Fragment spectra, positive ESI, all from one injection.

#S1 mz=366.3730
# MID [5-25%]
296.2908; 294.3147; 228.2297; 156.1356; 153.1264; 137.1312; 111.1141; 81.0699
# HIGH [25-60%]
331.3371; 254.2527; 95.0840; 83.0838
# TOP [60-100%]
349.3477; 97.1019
Small ions: 81.0699 C6H9+. No confident formula. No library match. tR 8.3 min.

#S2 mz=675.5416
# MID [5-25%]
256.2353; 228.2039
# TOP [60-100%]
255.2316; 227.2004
Ion formula probably C38H75O9+. Another ion of the same compound would help confirm this. Confidence 0.71. tR 8.3 min.
Peaks:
- m/z 255.2316 C16H31O2+
- m/z 227.2004 C14H27O2+

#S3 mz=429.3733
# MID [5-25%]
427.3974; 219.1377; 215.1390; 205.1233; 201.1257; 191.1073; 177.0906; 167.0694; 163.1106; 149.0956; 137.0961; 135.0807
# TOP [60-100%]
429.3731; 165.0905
Ion formula probably C29H49O2+. Confidence 0.53. tR 8.3 min.
Peaks:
- m/z 429.3731 C29H49O2+ precursor
- m/z 219.1377 C14H19O2+
- m/z 177.0906 C11H13O2+
- m/z 165.0905 C10H13O2+
- m/z 163.1106 C11H15O+
- m/z 149.0956 C10H13O+
- m/z 137.0961 C9H13O+
- m/z 135.0807 C9H11O+

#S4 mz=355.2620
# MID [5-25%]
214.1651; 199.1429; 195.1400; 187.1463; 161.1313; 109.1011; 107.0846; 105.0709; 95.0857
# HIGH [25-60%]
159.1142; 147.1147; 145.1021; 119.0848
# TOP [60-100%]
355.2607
Composition C24H35O2+; not identified further. tR 8.4 min.

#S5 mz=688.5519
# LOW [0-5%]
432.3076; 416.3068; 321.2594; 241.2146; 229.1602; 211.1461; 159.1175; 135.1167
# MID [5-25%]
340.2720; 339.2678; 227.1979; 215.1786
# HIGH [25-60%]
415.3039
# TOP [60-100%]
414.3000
[M+H]+ of C42H73NO6; a weak lead is CCCCCCCCCCCCCCCC(=O)OC1CCC2(C)C(CCC3C2CC(O)C2(C)C(C(C)CCC(=O)NCC(=O)O)CCC32)C1 or something close to it. Confidence 0.52. tR 8.6 min.
Peaks:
- m/z 414.3000 C26H40NO3+
- m/z 339.2678 C24H35O+
- m/z 241.2146 C15H29O2+
- m/z 215.1786 C16H23+
- m/z 135.1167 C10H15+
Chance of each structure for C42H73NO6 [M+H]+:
- 0.38 CCCCCCCCCCCCCCCC(=O)OC1CCC2(C)C(CCC3C2CC(O)C2(C)C(C(C)CCC(=O)NCC(=O)O)CCC32)C1
- 0.07 CCCCCCCCCCCCCCCC(=O)OC1CC2C(CCC3CC(O)CCC32C)C2CCC(C(C)CCC(=O)NCC(=O)O)C12C (in silico)
- 0.03 CCCCCCCCCCCCCCCC(=O)OC1CC2CC(O)CCC2(C)C2CCC3(C)C(C(C)CCC(=O)NCC(=O)O)CCC3C12 (in silico)
- 0.52 none of these

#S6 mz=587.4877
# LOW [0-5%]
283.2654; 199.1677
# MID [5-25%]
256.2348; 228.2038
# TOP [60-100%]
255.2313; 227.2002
Ion formula probably C34H67O7+. Confidence 0.90. tR 8.7 min.
Peaks:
- m/z 255.2313 C16H31O2+
- m/z 227.2002 C14H27O2+
- m/z 199.1677 C12H23O2+

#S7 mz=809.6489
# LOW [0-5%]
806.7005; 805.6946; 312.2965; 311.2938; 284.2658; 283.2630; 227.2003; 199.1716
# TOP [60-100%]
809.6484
Ion formula probably C46H90NaO9+. Another ion of the same compound would help confirm this. Confidence 0.63. tR 8.7 min.
Peaks:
- m/z 809.6484 C46H90NaO9+ precursor
- m/z 311.2938 C20H39O2+
- m/z 283.2630 C18H35O2+
- m/z 227.2003 C14H27O2+

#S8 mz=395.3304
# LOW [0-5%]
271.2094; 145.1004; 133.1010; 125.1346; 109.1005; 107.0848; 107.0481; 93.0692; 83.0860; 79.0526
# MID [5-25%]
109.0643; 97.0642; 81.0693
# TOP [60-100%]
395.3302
Ion formula probably C28H43O+. Confidence 0.90. tR 8.8 min.
Peaks:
- m/z 395.3302 C28H43O+ precursor
- m/z 145.1004 C11H13+
- m/z 133.1010 C10H13+
- m/z 109.1005 C8H13+
- m/z 109.0643 C7H9O+
- m/z 107.0848 C8H11+
- m/z 107.0481 C7H7O+
- m/z 97.0642 C6H9O+
- m/z 93.0692 C7H9+
- m/z 83.0860 C6H11+
- m/z 81.0693 C6H9+
Chance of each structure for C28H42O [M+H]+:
- 0.19 CC(C)C(C)C=CC(C)C1CCC2C3C=CC4=CC(=O)CCC4(C)C3CCC12C
- 0.06 C=CC(C)CCCC(C)C1CCC2C3C=CC4=CC(=O)CCC4(C)C3CCC12C
- 0.05 CC(C)C(C)C=CC(C)C1CCC2C3=CC(=O)C45CC4CCC5(C)C3CCC21C
- 0.70 none of these

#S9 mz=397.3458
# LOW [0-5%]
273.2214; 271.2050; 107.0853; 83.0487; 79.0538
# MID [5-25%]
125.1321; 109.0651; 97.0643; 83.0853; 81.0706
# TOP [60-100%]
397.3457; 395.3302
Composition C28H45O+; not identified further. tR 8.8 min.

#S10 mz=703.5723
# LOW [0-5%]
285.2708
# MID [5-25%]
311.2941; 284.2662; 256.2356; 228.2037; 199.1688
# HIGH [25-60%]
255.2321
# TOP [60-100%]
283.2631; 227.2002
[M+H]+ of C40H78O9; probably CCCCCCCCCCCCCCCC(=O)OCCOCCOCCOCCOCCOCCOC(=O)CCCCCCCCCCC or a near isomer. Confidence 0.72. tR 8.8 min.
Peaks:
- m/z 311.2941 C20H39O2+
- m/z 283.2631 C18H35O2+
- m/z 227.2002 C14H27O2+
- m/z 199.1688 C12H23O2+

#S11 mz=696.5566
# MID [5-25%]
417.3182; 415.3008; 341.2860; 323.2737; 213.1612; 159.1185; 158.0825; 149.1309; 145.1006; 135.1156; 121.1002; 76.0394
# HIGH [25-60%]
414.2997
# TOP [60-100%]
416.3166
Composition C44H74NO5+; not identified further. tR 9.0 min.

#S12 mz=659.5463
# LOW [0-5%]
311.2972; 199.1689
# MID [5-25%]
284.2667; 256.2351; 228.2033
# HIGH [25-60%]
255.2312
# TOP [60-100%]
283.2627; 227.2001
[M+H]+ of C38H74O8; probably CCCCCCCCCCCCCCCC(=O)OCCOCCOCCOCCOCCOC(=O)CCCCCCCCCCC or a near isomer. Confidence 0.72. tR 9.0 min.
Peaks:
- m/z 283.2627 C18H35O2+
- m/z 255.2312 C16H31O2+
- m/z 227.2001 C14H27O2+

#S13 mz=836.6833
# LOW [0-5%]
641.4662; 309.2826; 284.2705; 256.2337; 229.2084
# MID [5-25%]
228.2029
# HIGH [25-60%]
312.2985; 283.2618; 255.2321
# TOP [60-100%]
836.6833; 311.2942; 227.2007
[M+NH4]+ of C46H90O11; a weak lead is CCCCCCCCCCCCCCCCCC(=O)OCCOCCOCCOCCOCCOCCOCCOCCOC(=O)CCCCCCCCCCC or something close to it. Confidence 0.52. tR 9.0 min.
Peaks:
- m/z 836.6833 C46H94NO11+ precursor
- m/z 311.2942 C20H39O2+
- m/z 283.2618 C18H35O2+
- m/z 255.2321 C16H31O2+
- m/z 227.2007 C14H27O2+
Chance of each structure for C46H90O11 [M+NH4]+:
- 0.52 CCCCCCCCCCCCCCCCCC(=O)OCCOCCOCCOCCOCCOCCOCCOCCOC(=O)CCCCCCCCCCC
- 0.48 none of these

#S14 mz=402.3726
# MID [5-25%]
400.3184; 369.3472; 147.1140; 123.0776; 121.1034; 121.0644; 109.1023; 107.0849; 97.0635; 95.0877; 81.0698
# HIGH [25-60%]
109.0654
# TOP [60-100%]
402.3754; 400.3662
Small ions: 121.0644 C8H9O+, 107.0849 C8H11+, 81.0698 C6H9+. No confident formula. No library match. tR 9.0 min.

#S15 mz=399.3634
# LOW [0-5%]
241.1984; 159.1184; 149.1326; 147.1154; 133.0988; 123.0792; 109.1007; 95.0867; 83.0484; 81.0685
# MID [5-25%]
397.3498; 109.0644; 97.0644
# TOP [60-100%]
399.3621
C28H47O+; most likely C28H46O as [M+H]+. No structure assigned. Likely class: Steroids and steroid derivatives. A better scan would help confirm this. Confidence 0.72. tR 9.0 min.
Peaks:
- m/z 399.3621 C28H47O+ precursor
- m/z 149.1326 C11H17+
- m/z 123.0792 C8H11O+
- m/z 109.1007 C8H13+
- m/z 109.0644 C7H9O+
- m/z 97.0644 C6H9O+
- m/z 83.0484 C5H7O+
Chance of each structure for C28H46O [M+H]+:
- 0.17 CCC(C)CCCC(C)C1CCC2C3CCC4=CC(=O)CCC4(C)C3CCC12C
- 0.08 campest-4-en-3-one, CC(C)C(C)CCC(C)C1CCC2C3CCC4=CC(=O)CCC4(C)C3CCC12C
- 0.03 CCC(CCCC(C)C)C1CCC2C3CCC4=CC(=O)CCC4(C)C3CCC12C
- 0.03 CC(C)CCCC(C)C1CCC2C3C(C)CC4=CC(=O)CCC4(C)C3CCC12C
- 0.69 none of these

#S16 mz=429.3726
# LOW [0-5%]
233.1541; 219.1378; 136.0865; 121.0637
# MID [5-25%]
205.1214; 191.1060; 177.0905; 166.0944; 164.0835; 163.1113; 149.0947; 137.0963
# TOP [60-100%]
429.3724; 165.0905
C29H49O2+; most likely C29H48O2 as [M+H]+. No structure assigned. Likely class: Prenol lipids. Confidence 0.73. tR 9.2 min.
Peaks:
- m/z 429.3724 C29H49O2+ precursor
- m/z 219.1378 C14H19O2+
- m/z 205.1214 C13H17O2+
- m/z 191.1060 C12H15O2+
- m/z 177.0905 C11H13O2+
- m/z 165.0905 C10H13O2+
- m/z 164.0835 C10H12O2+•
- m/z 163.1113 C11H15O+
- m/z 149.0947 C10H13O+
- m/z 137.0963 C9H13O+
- m/z 121.0637 C8H9O+
Chance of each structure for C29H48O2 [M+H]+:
- 0.30 C=C(C)CCCC(C)CCCC(C)CCCC1(C)CCc2c(C)c(O)c(C)c(C)c2O1
- 0.03 C=C(C)C(CCC(C)CCCC(C)C)CCC1(C)CCc2c(C)c(O)c(C)c(C)c2O1
- 0.67 none of these

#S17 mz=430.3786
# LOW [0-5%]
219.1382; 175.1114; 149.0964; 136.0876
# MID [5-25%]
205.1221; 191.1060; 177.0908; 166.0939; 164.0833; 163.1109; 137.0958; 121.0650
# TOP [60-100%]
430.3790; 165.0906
Small ions: 165.0906 C10H13O2+, 163.1109 C11H15O+, 137.0958 C9H13O+. No confident formula. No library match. tR 9.2 min.

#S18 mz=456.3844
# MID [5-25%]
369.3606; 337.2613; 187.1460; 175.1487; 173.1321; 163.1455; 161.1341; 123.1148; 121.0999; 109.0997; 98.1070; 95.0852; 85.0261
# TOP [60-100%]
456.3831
Small ions: 173.1321 C13H17+, 95.0852 C7H11+. No confident formula. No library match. tR 9.2 min.

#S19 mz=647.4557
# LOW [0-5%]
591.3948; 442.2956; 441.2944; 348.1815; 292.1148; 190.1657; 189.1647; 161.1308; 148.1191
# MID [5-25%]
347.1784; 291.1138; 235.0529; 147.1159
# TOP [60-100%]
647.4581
C42H64O3P+; most likely C42H63O3P as [M+H]+. No structure assigned. Likely class: Benzene and substituted derivatives. A better scan would help confirm this. Confidence 0.80. tR 9.3 min.
Peaks:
- m/z 647.4581 C42H64O3P+ precursor
- m/z 591.3948 C38H56O3P+ loss of C4H8
- m/z 347.1784 C27H23+
- m/z 291.1138 C16H20O3P+
- m/z 147.1159 C11H15+
Chance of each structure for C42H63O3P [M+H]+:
- 0.30 Irgafos 168, CC(C)(C)c1ccc(OP(Oc2ccc(C(C)(C)C)cc2C(C)(C)C)Oc2ccc(C(C)(C)C)cc2C(C)(C)C)c(C(C)(C)C)c1
- 0.05 tris(3,5-ditert-butylphenyl) phosphite, CC(C)(C)c1cc(OP(Oc2cc(C(C)(C)C)cc(C(C)(C)C)c2)Oc2cc(C(C)(C)C)cc(C(C)(C)C)c2)cc(C(C)(C)C)c1
- 0.65 none of these

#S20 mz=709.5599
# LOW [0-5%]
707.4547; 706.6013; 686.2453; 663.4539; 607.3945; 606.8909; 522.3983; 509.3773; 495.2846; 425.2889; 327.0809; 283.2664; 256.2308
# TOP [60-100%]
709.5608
Ion formula probably C42H77O8+. tR 9.4 min.

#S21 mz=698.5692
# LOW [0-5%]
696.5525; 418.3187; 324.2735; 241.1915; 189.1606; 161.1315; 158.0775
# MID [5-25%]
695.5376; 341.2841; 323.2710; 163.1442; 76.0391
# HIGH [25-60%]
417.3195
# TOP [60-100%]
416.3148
Ion formula probably C44H76NO5+. A better scan would help confirm this. Confidence 0.78. tR 9.5 min.
Peaks:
- m/z 416.3148 C26H42NO3+

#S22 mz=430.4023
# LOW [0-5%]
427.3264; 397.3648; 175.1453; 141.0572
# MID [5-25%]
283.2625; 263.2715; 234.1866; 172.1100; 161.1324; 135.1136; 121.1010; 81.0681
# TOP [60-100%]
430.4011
Small ions: 161.1324 C12H17+, 121.1010 C9H13+. No confident formula. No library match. tR 9.5 min.

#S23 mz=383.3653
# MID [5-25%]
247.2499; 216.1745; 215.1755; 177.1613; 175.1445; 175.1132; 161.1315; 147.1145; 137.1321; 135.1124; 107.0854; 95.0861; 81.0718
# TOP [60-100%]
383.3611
Small ions: 161.1315 C12H17+, 137.1321 C10H17+, 135.1124 C5H15N2O2+, 107.0854 C8H11+. No confident formula. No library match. tR 9.6 min.

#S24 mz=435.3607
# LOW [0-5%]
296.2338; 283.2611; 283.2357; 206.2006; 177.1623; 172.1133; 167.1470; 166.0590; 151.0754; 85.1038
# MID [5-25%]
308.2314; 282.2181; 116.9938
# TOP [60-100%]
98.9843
[M+H]+ of C24H51O4P; best candidate, uncertain: Tris(2-ethylhexyl)phosphate, CCCCC(CC)COP(=O)(OCC(CC)CCCC)OCC(CC)CCCC. Likely class: Organic phosphoric acids and derivatives. A better scan would help confirm this. Confidence 0.52. tR 10.0 min.
Peaks:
- m/z 98.9843 H4O4P+
Chance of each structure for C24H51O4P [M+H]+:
- 0.52 Tris(2-ethylhexyl)phosphate, CCCCC(CC)COP(=O)(OCC(CC)CCCC)OCC(CC)CCCC
- 0.12 trioctyl phosphate, CCCCCCCCOP(=O)(OCCCCCCCC)OCCCCCCCC
- 0.05 tris(6-methylheptan-2-yl) phosphate, CC(C)CCCC(C)OP(=O)(OC(C)CCCC(C)C)OC(C)CCCC(C)C
- 0.04 trioctan-4-yl phosphate, CCCCC(CCC)OP(=O)(OC(CCC)CCCC)OC(CCC)CCCC
- 0.04 tris(5-methylheptyl) phosphate, CCC(C)CCCCOP(=O)(OCCCCC(C)CC)OCCCCC(C)CC
- 0.23 none of these

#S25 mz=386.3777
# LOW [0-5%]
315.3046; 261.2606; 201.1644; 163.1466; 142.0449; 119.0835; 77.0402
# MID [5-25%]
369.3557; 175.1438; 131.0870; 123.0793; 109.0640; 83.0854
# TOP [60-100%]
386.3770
Small ions: 109.0640 C7H9O+, 83.0854 C6H11+. No confident formula. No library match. tR 10.0 min.

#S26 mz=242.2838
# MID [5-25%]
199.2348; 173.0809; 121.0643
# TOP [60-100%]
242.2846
Composition C16H36N+; not identified further. tR 10.0 min.

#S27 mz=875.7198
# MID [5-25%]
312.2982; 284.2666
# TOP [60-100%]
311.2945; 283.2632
[M+H]+ of C50H98O11; a weak lead is CCCCCCCCCCCCCCCCCC(=O)OCCOCCOCCOCCOCCOCCOCCOCCOC(=O)CCCCCCCCCCCCCCC or something close to it. Confidence 0.51. tR 10.0 min.
Peaks:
- m/z 311.2945 C20H39O2+
- m/z 283.2632 C18H35O2+
Chance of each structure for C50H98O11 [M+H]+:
- 0.40 CCCCCCCCCCCCCCCCCC(=O)OCCOCCOCCOCCOCCOCCOCCOCCOC(=O)CCCCCCCCCCCCCCC
- 0.60 none of these

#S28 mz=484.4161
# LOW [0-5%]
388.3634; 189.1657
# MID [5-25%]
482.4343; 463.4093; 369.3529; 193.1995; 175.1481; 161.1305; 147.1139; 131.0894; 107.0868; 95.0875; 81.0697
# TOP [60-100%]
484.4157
Small ions: 81.0697 C6H9+. No confident formula. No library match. tR 10.0 min.

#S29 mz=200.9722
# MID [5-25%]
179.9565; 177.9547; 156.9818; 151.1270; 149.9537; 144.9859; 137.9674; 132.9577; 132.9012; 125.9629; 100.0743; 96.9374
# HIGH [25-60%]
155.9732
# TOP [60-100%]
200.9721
Reads as inorganic or metal-containing ion. Confidence 0.65. tR 10.1 min.

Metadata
Sample origin: Homo sapiens
Mass spectrometer: maXis
Study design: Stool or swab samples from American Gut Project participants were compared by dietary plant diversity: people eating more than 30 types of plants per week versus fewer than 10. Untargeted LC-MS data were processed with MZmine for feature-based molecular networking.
Treatment: diet with fewer than 10 types of plants
Method: maXis QTOF LC-MS
Data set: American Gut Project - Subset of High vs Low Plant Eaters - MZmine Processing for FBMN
